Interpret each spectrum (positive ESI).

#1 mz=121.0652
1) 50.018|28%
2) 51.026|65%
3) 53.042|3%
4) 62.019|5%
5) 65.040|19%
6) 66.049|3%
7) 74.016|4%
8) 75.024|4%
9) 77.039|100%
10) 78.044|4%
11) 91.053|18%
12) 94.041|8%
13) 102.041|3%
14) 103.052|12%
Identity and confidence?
Tentative composition C8H9O+. Possibly formed in the source. RT = 3.7 min

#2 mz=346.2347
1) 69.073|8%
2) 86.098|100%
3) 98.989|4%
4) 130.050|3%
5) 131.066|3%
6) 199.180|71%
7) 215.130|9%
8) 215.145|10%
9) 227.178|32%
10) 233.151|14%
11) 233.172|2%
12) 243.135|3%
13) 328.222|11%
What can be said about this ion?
C16H32N3O5+; most likely C16H31N3O5 as [M+H]+. No structure assigned. RT = 3.7 min

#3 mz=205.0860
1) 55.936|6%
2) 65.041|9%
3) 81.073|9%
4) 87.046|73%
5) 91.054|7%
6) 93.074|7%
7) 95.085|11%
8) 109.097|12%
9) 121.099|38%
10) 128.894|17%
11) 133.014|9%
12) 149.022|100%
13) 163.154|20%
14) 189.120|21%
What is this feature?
Tentative composition C12H13O3+. Much of the strong signal is not assigned to this ion. RT = 3.7 min

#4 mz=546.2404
1) 84.048|22%
2) 154.047|34%
3) 189.089|28% C7H13N2O4+
4) 197.131|25%
5) 199.069|92%
6) 217.083|100% C8H13N2O5+
7) 225.130|26%
8) 304.111|69% C6H18N5O9+
9) 312.161|38% C19H22NO3+
10) 423.185|81% C18H31O11+ loss of C4H5N5
11) 441.197|71% C19H29N4O8+ loss of C3H7NO3
12) 510.205|37%
13) 528.247|41%
14) 546.243|29% C22H36N5O11+ precursor
Which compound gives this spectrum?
C22H36N5O11+; most likely C22H35N5O11 as [M+H]+. No structure assigned. RT = 3.7 min

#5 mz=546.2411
1) 189.087|23% C7H13N2O4+
2) 197.129|27% C10H17N2O2+
3) 199.072|63% C8H11N2O4+
4) 217.082|67% C8H13N2O5+
5) 225.123|43% C11H17N2O3+
6) 286.110|21%
7) 294.156|20%
8) 304.123|23%
9) 312.155|30% C14H22N3O5+
10) 322.131|20% C16H20NO6+
11) 423.189|100%
12) 441.198|42% C19H29N4O8+ loss of C3H7NO3
13) 510.222|24% C22H32N5O9+ loss of 2 H2O
14) 528.230|58% C22H34N5O10+ loss of H2O
Identity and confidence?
C22H36N5O11+; most likely C22H35N5O11 as [M+H]+. No structure assigned. RT = 3.7 min

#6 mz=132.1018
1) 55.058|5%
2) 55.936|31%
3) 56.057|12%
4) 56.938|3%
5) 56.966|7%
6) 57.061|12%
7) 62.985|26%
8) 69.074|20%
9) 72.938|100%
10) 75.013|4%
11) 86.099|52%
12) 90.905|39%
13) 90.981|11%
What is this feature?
Ion formula C6H14NO2+; adduct and structure open. A better scan would help confirm this. Much of the strong signal is not assigned to this ion. RT = 3.7 min

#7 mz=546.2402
1) 60.048|18%
2) 130.052|10% C8H6N2+•
3) 199.065|22%
4) 199.082|13%
5) 217.086|100% C13H13O3+
6) 225.122|7%
7) 304.107|16% C15H16N2O5+•
8) 304.120|8% C16H18NO5+
9) 423.175|28%
10) 441.197|29% C19H29N4O8+ loss of C3H7NO3
11) 528.202|16%
What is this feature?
C22H36N5O11+; most likely C22H35N5O11 as [M+H]+. No structure assigned. A better scan would help confirm this. RT = 3.8 min

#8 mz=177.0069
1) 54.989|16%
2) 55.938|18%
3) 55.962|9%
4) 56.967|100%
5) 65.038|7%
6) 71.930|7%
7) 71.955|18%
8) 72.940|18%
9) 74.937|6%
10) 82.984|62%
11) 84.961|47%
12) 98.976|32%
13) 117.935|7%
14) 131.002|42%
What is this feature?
Reads as inorganic or metal-containing ion. RT = 3.7 min

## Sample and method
Source given for the study: vinegar
Instrument: Agilent 5977B,  TripleTOF5600
Material: commercial vinegar
Study: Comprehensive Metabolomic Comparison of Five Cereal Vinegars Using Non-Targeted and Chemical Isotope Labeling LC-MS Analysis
